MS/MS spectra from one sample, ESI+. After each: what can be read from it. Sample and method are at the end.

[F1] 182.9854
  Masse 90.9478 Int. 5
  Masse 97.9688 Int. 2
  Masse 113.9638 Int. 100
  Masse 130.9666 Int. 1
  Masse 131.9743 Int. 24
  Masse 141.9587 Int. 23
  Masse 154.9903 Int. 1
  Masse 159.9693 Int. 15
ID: Reads as inorganic or metal-containing ion. RT = 310 s

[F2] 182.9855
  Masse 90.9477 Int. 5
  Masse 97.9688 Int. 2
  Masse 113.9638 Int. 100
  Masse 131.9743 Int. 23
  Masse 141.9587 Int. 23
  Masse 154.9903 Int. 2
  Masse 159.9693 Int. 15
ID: Reads as inorganic or metal-containing ion. RT = 320 s

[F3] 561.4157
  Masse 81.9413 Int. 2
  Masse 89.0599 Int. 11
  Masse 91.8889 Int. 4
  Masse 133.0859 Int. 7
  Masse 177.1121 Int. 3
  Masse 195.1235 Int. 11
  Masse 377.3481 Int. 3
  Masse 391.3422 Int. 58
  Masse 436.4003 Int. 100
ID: By mass alone: 133.0859 C6H13O3+, 89.0599 C4H9O2+. No formula scored well. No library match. RT = 352 s

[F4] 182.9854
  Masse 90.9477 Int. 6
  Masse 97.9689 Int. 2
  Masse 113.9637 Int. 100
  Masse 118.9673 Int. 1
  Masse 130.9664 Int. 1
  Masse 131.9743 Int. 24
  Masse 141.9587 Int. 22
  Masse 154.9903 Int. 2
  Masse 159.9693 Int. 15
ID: Reads as inorganic or metal-containing ion. RT = 331 s

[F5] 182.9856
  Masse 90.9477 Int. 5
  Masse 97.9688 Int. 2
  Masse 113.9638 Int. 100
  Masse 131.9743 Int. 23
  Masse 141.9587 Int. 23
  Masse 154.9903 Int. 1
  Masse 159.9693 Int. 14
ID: Reads as inorganic or metal-containing ion. RT = 289 s

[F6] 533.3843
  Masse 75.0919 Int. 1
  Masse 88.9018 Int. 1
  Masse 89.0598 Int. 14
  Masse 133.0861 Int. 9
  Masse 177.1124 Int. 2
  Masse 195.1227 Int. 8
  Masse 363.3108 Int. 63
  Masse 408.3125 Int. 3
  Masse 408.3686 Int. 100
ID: By mass alone: 133.0861 C6H13O3+, 89.0598 C4H9O2+. No formula scored well. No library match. RT = 361 s

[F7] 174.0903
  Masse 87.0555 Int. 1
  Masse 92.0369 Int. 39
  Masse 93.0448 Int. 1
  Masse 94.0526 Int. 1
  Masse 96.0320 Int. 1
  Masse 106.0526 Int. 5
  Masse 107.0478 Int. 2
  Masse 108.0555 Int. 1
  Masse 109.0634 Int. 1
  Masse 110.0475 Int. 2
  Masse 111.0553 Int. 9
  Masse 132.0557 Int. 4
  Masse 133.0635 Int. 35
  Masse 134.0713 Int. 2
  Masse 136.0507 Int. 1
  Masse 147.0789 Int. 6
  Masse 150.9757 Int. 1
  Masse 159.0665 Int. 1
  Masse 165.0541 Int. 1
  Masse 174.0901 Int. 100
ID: Neutral losses: HCN to 147.0789. By mass alone: 134.0713 C7H8N3+, 132.0557 C7H6N3+. No formula scored well. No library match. RT = 361 s

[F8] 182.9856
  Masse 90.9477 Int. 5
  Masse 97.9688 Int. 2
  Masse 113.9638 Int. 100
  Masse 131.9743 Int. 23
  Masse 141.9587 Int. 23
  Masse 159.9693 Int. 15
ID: Reads as inorganic or metal-containing ion. RT = 274 s

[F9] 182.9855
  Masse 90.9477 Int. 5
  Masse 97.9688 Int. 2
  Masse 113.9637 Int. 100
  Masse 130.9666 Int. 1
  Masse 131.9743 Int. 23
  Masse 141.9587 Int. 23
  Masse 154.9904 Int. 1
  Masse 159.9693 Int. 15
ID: Reads as inorganic or metal-containing ion. RT = 300 s

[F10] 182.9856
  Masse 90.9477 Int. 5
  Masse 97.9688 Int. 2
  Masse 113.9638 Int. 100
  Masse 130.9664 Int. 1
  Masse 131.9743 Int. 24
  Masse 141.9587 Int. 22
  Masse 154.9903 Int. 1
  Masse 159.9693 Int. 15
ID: Reads as inorganic or metal-containing ion. RT = 295 s

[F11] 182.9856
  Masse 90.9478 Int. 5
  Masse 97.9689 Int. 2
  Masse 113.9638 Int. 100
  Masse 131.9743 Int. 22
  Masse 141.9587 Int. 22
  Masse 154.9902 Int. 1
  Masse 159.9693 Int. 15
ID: Reads as inorganic or metal-containing ion. RT = 279 s

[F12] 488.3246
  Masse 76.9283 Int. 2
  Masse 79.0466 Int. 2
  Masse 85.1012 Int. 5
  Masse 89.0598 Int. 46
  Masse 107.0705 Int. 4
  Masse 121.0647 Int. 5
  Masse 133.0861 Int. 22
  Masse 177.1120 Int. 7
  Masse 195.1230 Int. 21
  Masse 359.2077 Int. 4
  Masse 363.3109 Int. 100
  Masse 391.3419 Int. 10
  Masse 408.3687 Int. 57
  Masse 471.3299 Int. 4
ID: Neutral losses: SO3 to 408.3687. Tentatively CCCCCCCCCCCCCCOCCOCCOCCOCCOS(=O)(=O)O or a related isomer (C22H46O8S, [M+NH4]+). This scan alone may not settle the call. RT = 360 s.
Structure candidates for C22H46O8S [M+NH4]+, most likely first: 0.63 CCCCCCCCCCCCCCOCCOCCOCCOCCOS(=O)(=O)O | 0.37 something else

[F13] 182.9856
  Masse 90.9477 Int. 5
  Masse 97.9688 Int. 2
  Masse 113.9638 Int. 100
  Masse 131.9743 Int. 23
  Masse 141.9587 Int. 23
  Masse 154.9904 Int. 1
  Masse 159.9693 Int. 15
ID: Reads as inorganic or metal-containing ion. RT = 305 s

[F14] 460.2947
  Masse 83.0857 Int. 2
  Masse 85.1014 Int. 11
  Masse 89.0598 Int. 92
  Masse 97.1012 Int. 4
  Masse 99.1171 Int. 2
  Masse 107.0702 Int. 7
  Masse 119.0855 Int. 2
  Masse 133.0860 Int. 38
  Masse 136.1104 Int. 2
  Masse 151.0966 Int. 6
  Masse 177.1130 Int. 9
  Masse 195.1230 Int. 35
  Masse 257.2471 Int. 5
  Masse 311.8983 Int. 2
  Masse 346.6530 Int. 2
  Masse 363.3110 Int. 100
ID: Likely CCCCCCCCCCCCOCCOCCOCCOCCOS(=O)(=O)O or a close isomer (C20H42O8S, [M+NH4]+). RT = 357 s.
Structure candidates for C20H42O8S [M+NH4]+, most likely first: 0.75 CCCCCCCCCCCCOCCOCCOCCOCCOS(=O)(=O)O | 0.25 something else

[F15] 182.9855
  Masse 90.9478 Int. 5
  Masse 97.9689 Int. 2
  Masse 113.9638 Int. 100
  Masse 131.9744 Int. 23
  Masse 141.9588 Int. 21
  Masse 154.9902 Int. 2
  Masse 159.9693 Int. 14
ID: Reads as inorganic or metal-containing ion. RT = 325 s

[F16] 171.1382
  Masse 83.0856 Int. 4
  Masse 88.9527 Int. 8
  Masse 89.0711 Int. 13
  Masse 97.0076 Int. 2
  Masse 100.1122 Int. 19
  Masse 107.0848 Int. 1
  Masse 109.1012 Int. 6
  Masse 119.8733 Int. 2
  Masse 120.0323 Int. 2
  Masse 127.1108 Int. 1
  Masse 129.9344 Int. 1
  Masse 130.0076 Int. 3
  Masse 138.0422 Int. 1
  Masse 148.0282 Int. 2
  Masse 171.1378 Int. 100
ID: Best ion formula, uncertain: C10H19O2+. This scan alone may not settle the call. RT = 322 s

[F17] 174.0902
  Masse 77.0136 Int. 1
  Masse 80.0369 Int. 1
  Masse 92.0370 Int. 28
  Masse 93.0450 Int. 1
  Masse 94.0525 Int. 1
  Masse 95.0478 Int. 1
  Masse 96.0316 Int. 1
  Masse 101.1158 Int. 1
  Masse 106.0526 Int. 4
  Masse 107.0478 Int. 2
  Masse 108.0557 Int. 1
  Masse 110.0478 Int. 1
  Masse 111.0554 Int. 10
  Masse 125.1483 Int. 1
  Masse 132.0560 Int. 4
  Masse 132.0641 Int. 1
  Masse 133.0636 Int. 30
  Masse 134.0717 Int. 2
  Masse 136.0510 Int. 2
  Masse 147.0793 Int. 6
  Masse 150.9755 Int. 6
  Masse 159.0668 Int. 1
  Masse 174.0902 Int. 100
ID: Neutral losses: HCN to 147.0793. By mass alone: 134.0717 C7H8N3+, 132.0560 C7H6N3+. No formula scored well. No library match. RT = 355 s

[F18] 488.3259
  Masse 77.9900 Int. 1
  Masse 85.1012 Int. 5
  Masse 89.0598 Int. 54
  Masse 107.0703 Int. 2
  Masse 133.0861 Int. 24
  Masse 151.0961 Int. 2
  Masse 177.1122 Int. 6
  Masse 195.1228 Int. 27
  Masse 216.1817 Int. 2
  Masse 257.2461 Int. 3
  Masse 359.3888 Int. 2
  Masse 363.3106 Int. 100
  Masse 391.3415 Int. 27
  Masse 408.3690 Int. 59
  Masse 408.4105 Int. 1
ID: Neutral losses: SO3 to 408.3690. Tentatively CCCCCCCCCCCCCCOCCOCCOCCOCCOS(=O)(=O)O or a related isomer (C22H46O8S, [M+NH4]+). This scan alone may not settle the call. RT = 355 s.
Structure candidates for C22H46O8S [M+NH4]+, most likely first: 0.64 CCCCCCCCCCCCCCOCCOCCOCCOCCOS(=O)(=O)O | 0.36 something else

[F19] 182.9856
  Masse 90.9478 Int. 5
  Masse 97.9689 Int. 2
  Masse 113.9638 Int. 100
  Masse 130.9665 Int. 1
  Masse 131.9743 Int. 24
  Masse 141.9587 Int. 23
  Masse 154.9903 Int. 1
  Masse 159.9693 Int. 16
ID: Reads as inorganic or metal-containing ion. RT = 284 s

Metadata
MS platform: Q Exactive
Study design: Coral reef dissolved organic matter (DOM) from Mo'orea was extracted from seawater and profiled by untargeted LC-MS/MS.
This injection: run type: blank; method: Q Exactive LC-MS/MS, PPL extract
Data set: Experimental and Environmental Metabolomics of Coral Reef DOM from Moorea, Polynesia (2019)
